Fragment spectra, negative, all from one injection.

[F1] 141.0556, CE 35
strong (>30%): 97.0656 [C6H9O- (CO2 lost)]
medium (5-30%): 85.0333 69.0342 [C4H5O- (C3H4O2 lost)] 59.0425
-> C7H9O3-; most likely C7H10O3 as [M-H]-. No structure assigned. Observed at 5.0 min.
Possible structures for C7H10O3 [M-H]- (probability): 3-(1-hydroxycyclobutyl)prop-2-enoic acid, O=C(O)C=CC1(O)CCC1: 0.06; 4-oxocyclohexanecarboxylic acid, O=C1CCC(C(=O)O)CC1: 0.04; other: 0.90

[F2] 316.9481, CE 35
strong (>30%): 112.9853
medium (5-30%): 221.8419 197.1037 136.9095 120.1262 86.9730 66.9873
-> Likely inorganic or metal-containing ion. Observed at 4.9 min.

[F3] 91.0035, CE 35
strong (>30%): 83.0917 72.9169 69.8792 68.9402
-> Likely inorganic or metal-containing ion. Observed at 4.8 min.

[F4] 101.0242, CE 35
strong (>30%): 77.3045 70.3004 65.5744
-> Tentative composition C4H5O3-. Possibly formed in the source. Some main peaks are unassigned, so the spectrum may be mixed. Observed at 4.9 min.

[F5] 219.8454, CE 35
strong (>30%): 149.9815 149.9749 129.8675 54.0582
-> Likely inorganic or metal-containing ion. Observed at 4.8 min.

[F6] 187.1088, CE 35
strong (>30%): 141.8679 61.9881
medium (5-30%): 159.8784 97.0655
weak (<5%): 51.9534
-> Ion formula C8H15N2O3-; adduct and structure open. This scan alone may not settle the call. Some main peaks are unassigned, so the spectrum may be mixed. The spectrum may be mixed. Observed at 4.9 min.

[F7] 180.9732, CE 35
strong (>30%): 136.9830 [C2HF3NaO2- (CO2 lost)] 112.9854 [C2F3O2- (CHNaO2 lost)] 92.9933 92.9195
medium (5-30%): 120.0962 119.8974 90.9039 86.0781 82.8926 78.1127 59.0103
-> Likely Trifluoroacetic acid, O=C(O)C(F)(F)F (C2HF3O2, [M-H+HCOONa]-). Another ion of the same compound would help confirm this. Observed at 4.9 min.

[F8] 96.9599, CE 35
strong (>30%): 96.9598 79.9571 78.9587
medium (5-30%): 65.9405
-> Likely inorganic or metal-containing ion. This scan alone may not settle the call. The spectrum may be mixed. Observed at 4.9 min.

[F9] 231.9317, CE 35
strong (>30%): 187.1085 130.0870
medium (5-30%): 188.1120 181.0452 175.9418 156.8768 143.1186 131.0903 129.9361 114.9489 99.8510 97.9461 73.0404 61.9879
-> Likely inorganic or metal-containing ion. This scan alone may not settle the call. Observed at 4.9 min.

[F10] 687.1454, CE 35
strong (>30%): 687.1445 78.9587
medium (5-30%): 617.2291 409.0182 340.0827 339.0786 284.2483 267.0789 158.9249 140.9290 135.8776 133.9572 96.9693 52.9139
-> Tentatively 3'-Dephosphocoenzyme A, CC(C)(COP(=O)(O)OP(=O)(O)OCC1OC(n2cnc3c(N)ncnc32)C(O)C1O)C(O)C(=O)NCCC(=O)NCCS (C21H35N7O13P2S, [M-H]-). What was isolated is the M+1 isotope of that ion. Observed at 4.9 min.

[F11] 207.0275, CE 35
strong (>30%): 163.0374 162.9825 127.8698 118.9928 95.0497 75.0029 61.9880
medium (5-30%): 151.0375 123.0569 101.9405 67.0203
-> Ion formula C8H8NaO5-; adduct and structure open. Another ion of the same compound would help confirm this. Some main peaks are unassigned, so the spectrum may be mixed. Observed at 5.0 min.

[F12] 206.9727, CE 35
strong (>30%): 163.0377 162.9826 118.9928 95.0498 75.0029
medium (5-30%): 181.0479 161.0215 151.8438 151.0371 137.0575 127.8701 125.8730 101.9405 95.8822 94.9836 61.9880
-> Likely inorganic or metal-containing ion. This scan alone may not settle the call. The spectrum may be mixed. Observed at 4.9 min.

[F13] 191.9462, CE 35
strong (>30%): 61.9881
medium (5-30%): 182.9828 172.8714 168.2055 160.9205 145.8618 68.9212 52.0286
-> Likely inorganic or metal-containing ion. This scan alone may not settle the call. Observed at 4.9 min.

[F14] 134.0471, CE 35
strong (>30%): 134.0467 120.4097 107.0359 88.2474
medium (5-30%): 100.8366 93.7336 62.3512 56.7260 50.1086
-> Tentative composition C5H4N5-. This scan alone may not settle the call. Some main peaks are unassigned, so the spectrum may be mixed. Observed at 4.9 min.

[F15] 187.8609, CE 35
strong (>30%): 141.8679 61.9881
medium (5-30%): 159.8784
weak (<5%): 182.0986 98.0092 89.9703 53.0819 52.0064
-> Likely inorganic or metal-containing ion. This scan alone may not settle the call. Observed at 5.0 min.

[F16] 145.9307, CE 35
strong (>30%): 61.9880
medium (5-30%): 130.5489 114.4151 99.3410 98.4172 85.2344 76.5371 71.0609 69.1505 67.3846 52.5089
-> Likely inorganic or metal-containing ion. This scan alone may not settle the call. Observed at 4.8 min.

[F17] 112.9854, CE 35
strong (>30%): 68.9955 [CF3- (CO2 lost)]
weak (<5%): 84.9902
-> Likely Trifluoroacetic acid, O=C(O)C(F)(F)F (C2HF3O2, [M-H]-). Likely class: Carboxylic acids and derivatives. Observed at 5.0 min.
Possible structures for C2HF3O2 [M-H]- (probability): Trifluoroacetic acid, O=C(O)C(F)(F)F: 0.81; other: 0.19

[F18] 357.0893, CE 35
strong (>30%): 357.0890 [C11H22N2O7PS- (precursor)] 96.9694 [H2O4P- dihydrogen phosphate] 78.9588 [O3P- metaphosphate]
weak (<5%): 332.3497 231.8910 223.0954 162.9774 128.0042 83.0265 61.9881
-> Likely Phosphopantetheine, CC(C)(COP(=O)(O)O)C(O)C(=O)NCCC(=O)NCCS (C11H23N2O7PS, [M-H]-). Observed at 4.9 min.
Possible structures for C11H23N2O7PS [M-H]- (probability): Phosphopantetheine, CC(C)(COP(=O)(O)O)C(O)C(=O)NCCC(=O)NCCS: 0.71; 4'-Phosphopantetheine, CC(C)(COO[PH](=O)O)C(O)C(=O)NCCC(=O)NCCS: 0.03; other: 0.26

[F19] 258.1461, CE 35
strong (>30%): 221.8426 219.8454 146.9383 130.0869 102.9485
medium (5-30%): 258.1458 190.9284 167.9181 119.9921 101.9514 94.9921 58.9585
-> Likely inorganic or metal-containing ion. The spectrum may be mixed. Observed at 4.8 min.

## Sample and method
Sample origin: Vibrio cholerae
Mass spectrometer: Thermo Fusion Orbitrap
Method: rp neg
Strain: N16961 background
Material: bacterial cells
Data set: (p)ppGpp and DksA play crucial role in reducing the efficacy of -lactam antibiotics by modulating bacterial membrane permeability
